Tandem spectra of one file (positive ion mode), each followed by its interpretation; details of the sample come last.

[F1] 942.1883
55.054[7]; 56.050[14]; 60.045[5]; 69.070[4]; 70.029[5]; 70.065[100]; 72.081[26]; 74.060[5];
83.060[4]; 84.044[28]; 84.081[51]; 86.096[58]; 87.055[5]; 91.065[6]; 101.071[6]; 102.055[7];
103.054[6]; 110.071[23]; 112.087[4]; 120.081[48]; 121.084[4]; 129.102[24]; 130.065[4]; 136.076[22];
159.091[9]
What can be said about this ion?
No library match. No formula scored well. Fragments with one fitting formula: 159.091 C10H11N2+, 136.076 C8H10NO+, 110.071 C5H8N3+, 103.054 C8H7+, 102.055 C4H8NO2+, 101.071 C4H9N2O+, 87.055 C3H7N2O+, 86.096 C5H12N+, 84.081 C5H10N+, 84.044 C4H6NO+, 74.060 C3H8NO+, 72.081 C4H10N+, 70.065 C4H8N+, 56.050 C3H6N+, 55.054 C4H7+. Possible markers: 136.076 (tyrosine immonium), 110.071 (histidine immonium), 86.096 (leucine or isoleucine immonium). Retention 5.3 min.

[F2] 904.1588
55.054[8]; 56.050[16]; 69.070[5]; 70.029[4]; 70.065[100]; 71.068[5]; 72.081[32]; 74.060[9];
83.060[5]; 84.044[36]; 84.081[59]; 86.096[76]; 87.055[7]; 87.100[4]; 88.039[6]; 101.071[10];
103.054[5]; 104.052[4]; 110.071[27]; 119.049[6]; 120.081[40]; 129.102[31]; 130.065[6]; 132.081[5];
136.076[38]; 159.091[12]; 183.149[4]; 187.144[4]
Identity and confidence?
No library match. No formula scored well. Fragments with one fitting formula: 159.091 C10H11N2+, 136.076 C8H10NO+, 130.065 C9H8N+, 110.071 C5H8N3+, 101.071 C4H9N2O+, 88.039 C3H6NO2+, 87.055 C3H7N2O+, 86.096 C5H12N+, 84.081 C5H10N+, 84.044 C4H6NO+, 83.060 C4H7N2+, 74.060 C3H8NO+, 72.081 C4H10N+, 70.065 C4H8N+, 69.070 C5H9+, 56.050 C3H6N+, 55.054 C4H7+. Possible markers: 136.076 (tyrosine immonium), 110.071 (histidine immonium), 86.096 (leucine or isoleucine immonium). Retention 5.3 min.

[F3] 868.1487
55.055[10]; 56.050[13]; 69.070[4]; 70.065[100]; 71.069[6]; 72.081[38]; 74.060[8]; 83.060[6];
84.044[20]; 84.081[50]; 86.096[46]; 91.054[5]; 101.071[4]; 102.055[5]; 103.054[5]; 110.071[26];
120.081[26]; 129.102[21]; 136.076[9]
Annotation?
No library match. No formula scored well. Fragments with one fitting formula: 136.076 C8H10NO+, 110.071 C5H8N3+, 102.055 C4H8NO2+, 86.096 C5H12N+, 84.081 C5H10N+, 84.044 C4H6NO+, 83.060 C4H7N2+, 74.060 C3H8NO+, 72.081 C4H10N+, 70.065 C4H8N+, 56.050 C3H6N+, 55.055 C4H7+. Possible markers: 110.071 (histidine immonium), 86.096 (leucine or isoleucine immonium), 84.081 (lysine or pipecolate immonium). Retention 5.3 min.

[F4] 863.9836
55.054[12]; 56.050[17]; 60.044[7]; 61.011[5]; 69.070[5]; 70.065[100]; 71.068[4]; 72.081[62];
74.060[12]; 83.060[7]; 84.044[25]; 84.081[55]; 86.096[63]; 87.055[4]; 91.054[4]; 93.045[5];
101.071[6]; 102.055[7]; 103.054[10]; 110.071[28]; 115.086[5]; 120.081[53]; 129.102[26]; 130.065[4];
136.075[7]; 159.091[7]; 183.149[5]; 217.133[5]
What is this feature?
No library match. No formula scored well. Fragments with one fitting formula: 159.091 C10H11N2+, 136.075 C8H10NO+, 110.071 C5H8N3+, 103.054 C8H7+, 102.055 C4H8NO2+, 101.071 C4H9N2O+, 86.096 C5H12N+, 84.081 C5H10N+, 84.044 C4H6NO+, 83.060 C4H7N2+, 74.060 C3H8NO+, 72.081 C4H10N+, 70.065 C4H8N+, 69.070 C5H9+, 60.044 C2H6NO+, 56.050 C3H6N+, 55.054 C4H7+. Possible markers: 110.071 (histidine immonium), 86.096 (leucine or isoleucine immonium), 84.081 (lysine or pipecolate immonium). Retention 5.3 min.

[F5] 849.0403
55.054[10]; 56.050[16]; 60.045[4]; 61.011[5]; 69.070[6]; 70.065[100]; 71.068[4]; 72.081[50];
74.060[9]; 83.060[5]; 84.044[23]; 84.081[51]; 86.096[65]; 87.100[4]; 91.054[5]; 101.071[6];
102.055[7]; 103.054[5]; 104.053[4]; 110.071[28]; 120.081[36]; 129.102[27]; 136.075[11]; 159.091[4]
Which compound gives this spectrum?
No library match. No formula scored well. Fragments with one fitting formula: 136.075 C8H10NO+, 110.071 C5H8N3+, 102.055 C4H8NO2+, 101.071 C4H9N2O+, 86.096 C5H12N+, 84.081 C5H10N+, 84.044 C4H6NO+, 74.060 C3H8NO+, 72.081 C4H10N+, 70.065 C4H8N+, 69.070 C5H9+, 56.050 C3H6N+, 55.054 C4H7+. Possible markers: 110.071 (histidine immonium), 86.096 (leucine or isoleucine immonium), 84.081 (lysine or pipecolate immonium). Retention 5.3 min.

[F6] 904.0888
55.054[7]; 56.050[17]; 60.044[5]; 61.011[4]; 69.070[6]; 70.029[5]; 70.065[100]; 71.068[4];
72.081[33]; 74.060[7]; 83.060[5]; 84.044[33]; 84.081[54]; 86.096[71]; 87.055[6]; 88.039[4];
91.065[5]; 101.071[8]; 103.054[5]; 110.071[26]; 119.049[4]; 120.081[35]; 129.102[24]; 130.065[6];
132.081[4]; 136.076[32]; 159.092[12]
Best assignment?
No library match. No formula scored well. Fragments with one fitting formula: 159.092 C10H11N2+, 136.076 C8H10NO+, 130.065 C9H8N+, 110.071 C5H8N3+, 103.054 C8H7+, 101.071 C4H9N2O+, 87.055 C3H7N2O+, 86.096 C5H12N+, 84.081 C5H10N+, 84.044 C4H6NO+, 74.060 C3H8NO+, 72.081 C4H10N+, 70.065 C4H8N+, 69.070 C5H9+, 56.050 C3H6N+, 55.054 C4H7+. Possible markers: 136.076 (tyrosine immonium), 110.071 (histidine immonium), 86.096 (leucine or isoleucine immonium). Retention 5.3 min.

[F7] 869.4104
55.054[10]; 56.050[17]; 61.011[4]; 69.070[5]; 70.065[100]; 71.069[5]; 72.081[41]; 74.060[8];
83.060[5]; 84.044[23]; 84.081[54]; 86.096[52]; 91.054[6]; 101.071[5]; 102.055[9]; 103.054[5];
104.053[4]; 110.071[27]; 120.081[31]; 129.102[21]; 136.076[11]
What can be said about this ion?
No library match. No formula scored well. Fragments with one fitting formula: 136.076 C8H10NO+, 110.071 C5H8N3+, 102.055 C4H8NO2+, 101.071 C4H9N2O+, 91.054 C7H7+, 86.096 C5H12N+, 84.081 C5H10N+, 84.044 C4H6NO+, 74.060 C3H8NO+, 72.081 C4H10N+, 70.065 C4H8N+, 56.050 C3H6N+, 55.054 C4H7+. Possible markers: 110.071 (histidine immonium), 86.096 (leucine or isoleucine immonium), 84.081 (lysine or pipecolate immonium). Retention 5.3 min.

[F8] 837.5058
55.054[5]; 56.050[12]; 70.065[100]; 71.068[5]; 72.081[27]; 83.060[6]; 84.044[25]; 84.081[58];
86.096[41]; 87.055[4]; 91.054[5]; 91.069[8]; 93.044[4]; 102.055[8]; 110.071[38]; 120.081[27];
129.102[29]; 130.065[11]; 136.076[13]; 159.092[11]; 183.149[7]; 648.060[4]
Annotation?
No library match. No formula scored well. Fragments with one fitting formula: 159.092 C10H11N2+, 136.076 C8H10NO+, 130.065 C9H8N+, 110.071 C5H8N3+, 102.055 C4H8NO2+, 86.096 C5H12N+, 84.081 C5H10N+, 84.044 C4H6NO+, 83.060 C4H7N2+, 72.081 C4H10N+, 70.065 C4H8N+, 56.050 C3H6N+. Possible markers: 110.071 (histidine immonium), 86.096 (leucine or isoleucine immonium), 84.081 (lysine or pipecolate immonium). Retention 5.3 min.

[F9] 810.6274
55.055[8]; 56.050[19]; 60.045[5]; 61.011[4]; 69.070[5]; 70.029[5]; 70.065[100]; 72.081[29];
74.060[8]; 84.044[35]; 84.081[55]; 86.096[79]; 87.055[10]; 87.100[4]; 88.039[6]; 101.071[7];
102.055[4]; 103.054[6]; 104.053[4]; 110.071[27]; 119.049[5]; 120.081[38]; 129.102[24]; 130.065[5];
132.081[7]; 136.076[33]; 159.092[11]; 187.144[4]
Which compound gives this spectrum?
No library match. No formula scored well. Fragments with one fitting formula: 159.092 C10H11N2+, 136.076 C8H10NO+, 132.081 C9H10N+, 130.065 C9H8N+, 110.071 C5H8N3+, 103.054 C8H7+, 101.071 C4H9N2O+, 88.039 C3H6NO2+, 87.055 C3H7N2O+, 86.096 C5H12N+, 84.081 C5H10N+, 84.044 C4H6NO+, 74.060 C3H8NO+, 72.081 C4H10N+, 70.065 C4H8N+, 56.050 C3H6N+, 55.055 C4H7+. Possible markers: 136.076 (tyrosine immonium), 110.071 (histidine immonium), 86.096 (leucine or isoleucine immonium). Retention 5.4 min.

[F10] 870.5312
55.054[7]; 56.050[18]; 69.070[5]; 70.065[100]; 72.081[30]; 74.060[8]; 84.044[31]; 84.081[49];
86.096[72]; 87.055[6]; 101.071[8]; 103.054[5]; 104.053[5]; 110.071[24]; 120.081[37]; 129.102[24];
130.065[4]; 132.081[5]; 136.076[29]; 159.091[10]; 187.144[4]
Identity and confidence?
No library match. No formula scored well. Fragments with one fitting formula: 159.091 C10H11N2+, 136.076 C8H10NO+, 110.071 C5H8N3+, 101.071 C4H9N2O+, 87.055 C3H7N2O+, 86.096 C5H12N+, 84.081 C5H10N+, 84.044 C4H6NO+, 74.060 C3H8NO+, 72.081 C4H10N+, 70.065 C4H8N+, 69.070 C5H9+, 56.050 C3H6N+, 55.054 C4H7+. Possible markers: 136.076 (tyrosine immonium), 110.071 (histidine immonium), 86.096 (leucine or isoleucine immonium). Retention 5.4 min.

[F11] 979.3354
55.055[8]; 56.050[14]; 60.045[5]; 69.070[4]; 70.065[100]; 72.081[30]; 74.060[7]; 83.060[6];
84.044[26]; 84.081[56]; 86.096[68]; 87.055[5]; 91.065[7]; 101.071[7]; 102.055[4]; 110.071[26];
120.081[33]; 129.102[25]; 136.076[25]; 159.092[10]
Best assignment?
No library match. No formula scored well. Fragments with one fitting formula: 159.092 C10H11N2+, 136.076 C8H10NO+, 110.071 C5H8N3+, 101.071 C4H9N2O+, 87.055 C3H7N2O+, 86.096 C5H12N+, 84.081 C5H10N+, 84.044 C4H6NO+, 83.060 C4H7N2+, 74.060 C3H8NO+, 72.081 C4H10N+, 70.065 C4H8N+, 56.050 C3H6N+, 55.055 C4H7+. Possible markers: 136.076 (tyrosine immonium), 110.071 (histidine immonium), 86.096 (leucine or isoleucine immonium). Retention 5.4 min.

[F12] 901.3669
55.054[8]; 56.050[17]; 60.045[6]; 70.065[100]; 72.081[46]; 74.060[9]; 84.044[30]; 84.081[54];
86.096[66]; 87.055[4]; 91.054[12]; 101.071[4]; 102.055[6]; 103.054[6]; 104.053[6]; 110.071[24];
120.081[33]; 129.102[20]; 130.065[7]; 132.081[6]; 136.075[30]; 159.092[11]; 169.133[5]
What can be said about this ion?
C48H54N4NaO12+; most likely C48H54N4O12 as [M+Na]+. No structure assigned. This ion alone may not settle the call. Estimated probability 0.77. Retention 5.4 min.
Assigned peaks: m/z 55.054 C4H7+; m/z 56.050 C3H6N+; m/z 60.045 C2H6NO+; m/z 70.065 C4H8N+; m/z 72.081 C4H10N+; m/z 74.060 C3H8NO+; m/z 84.044 C4H6NO+; m/z 84.081 C5H10N+; m/z 86.096 C5H12N+; m/z 87.055 C3H7N2O+; m/z 91.054 C7H7+; m/z 101.071 C4H9N2O+; m/z 102.055 C4H8NO2+; m/z 103.054 C8H7+; m/z 110.071 C5H8N3+; m/z 130.065 C9H8N+; m/z 132.081 C9H10N+; m/z 136.075 C8H10NO+; m/z 159.092 C10H11N2+; m/z 169.133 C9H17N2O+

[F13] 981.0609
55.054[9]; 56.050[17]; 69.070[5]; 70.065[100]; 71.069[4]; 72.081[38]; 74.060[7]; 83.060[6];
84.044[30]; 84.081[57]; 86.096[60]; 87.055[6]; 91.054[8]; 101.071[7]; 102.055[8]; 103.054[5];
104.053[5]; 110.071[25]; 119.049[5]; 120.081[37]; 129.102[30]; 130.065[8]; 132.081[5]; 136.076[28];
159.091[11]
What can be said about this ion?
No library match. No formula scored well. Fragments with one fitting formula: 159.091 C10H11N2+, 136.076 C8H10NO+, 130.065 C9H8N+, 110.071 C5H8N3+, 102.055 C4H8NO2+, 101.071 C4H9N2O+, 91.054 C7H7+, 87.055 C3H7N2O+, 86.096 C5H12N+, 84.081 C5H10N+, 84.044 C4H6NO+, 83.060 C4H7N2+, 74.060 C3H8NO+, 72.081 C4H10N+, 70.065 C4H8N+, 69.070 C5H9+, 56.050 C3H6N+, 55.054 C4H7+. Possible markers: 136.076 (tyrosine immonium), 110.071 (histidine immonium), 86.096 (leucine or isoleucine immonium). Retention 5.4 min.

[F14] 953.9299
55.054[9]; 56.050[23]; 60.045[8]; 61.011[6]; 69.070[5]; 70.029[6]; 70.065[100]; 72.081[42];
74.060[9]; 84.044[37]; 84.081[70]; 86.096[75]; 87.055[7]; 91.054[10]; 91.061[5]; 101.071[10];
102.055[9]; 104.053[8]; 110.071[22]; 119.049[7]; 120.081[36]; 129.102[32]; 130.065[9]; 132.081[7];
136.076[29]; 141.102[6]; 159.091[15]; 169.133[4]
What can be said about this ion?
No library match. No formula scored well. Fragments with one fitting formula: 159.091 C10H11N2+, 141.102 C7H13N2O+, 136.076 C8H10NO+, 132.081 C9H10N+, 130.065 C9H8N+, 110.071 C5H8N3+, 102.055 C4H8NO2+, 101.071 C4H9N2O+, 91.054 C7H7+, 87.055 C3H7N2O+, 86.096 C5H12N+, 84.081 C5H10N+, 84.044 C4H6NO+, 74.060 C3H8NO+, 72.081 C4H10N+, 70.065 C4H8N+, 70.029 C3H4NO+, 69.070 C5H9+, 60.045 C2H6NO+, 56.050 C3H6N+, 55.054 C4H7+. Possible markers: 136.076 (tyrosine immonium), 110.071 (histidine immonium), 86.096 (leucine or isoleucine immonium). Retention 5.4 min.

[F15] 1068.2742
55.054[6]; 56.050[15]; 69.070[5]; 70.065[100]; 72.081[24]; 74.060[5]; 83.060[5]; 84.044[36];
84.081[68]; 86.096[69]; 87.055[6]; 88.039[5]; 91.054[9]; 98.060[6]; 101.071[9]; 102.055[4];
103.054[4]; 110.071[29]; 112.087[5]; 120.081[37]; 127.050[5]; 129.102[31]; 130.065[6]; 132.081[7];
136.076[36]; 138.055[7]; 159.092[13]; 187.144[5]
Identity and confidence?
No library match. No formula scored well. Fragments with one fitting formula: 159.092 C10H11N2+, 138.055 C7H8NO2+, 136.076 C8H10NO+, 132.081 C9H10N+, 130.065 C9H8N+, 110.071 C5H8N3+, 101.071 C4H9N2O+, 98.060 C5H8NO+, 91.054 C7H7+, 87.055 C3H7N2O+, 86.096 C5H12N+, 84.081 C5H10N+, 84.044 C4H6NO+, 83.060 C4H7N2+, 72.081 C4H10N+, 70.065 C4H8N+, 56.050 C3H6N+, 55.054 C4H7+. Possible markers: 136.076 (tyrosine immonium), 110.071 (histidine immonium), 86.096 (leucine or isoleucine immonium). Retention 5.4 min.

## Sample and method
Sample origin: Mus musculus
MS platform: Q Exactive
Preparation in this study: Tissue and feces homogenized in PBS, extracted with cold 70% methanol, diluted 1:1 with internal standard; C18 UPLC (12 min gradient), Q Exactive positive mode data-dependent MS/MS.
Material: liver
Genotype: Baat knockout
Extract: 70% methanol
Study: BAAT knockout mouse metabolome
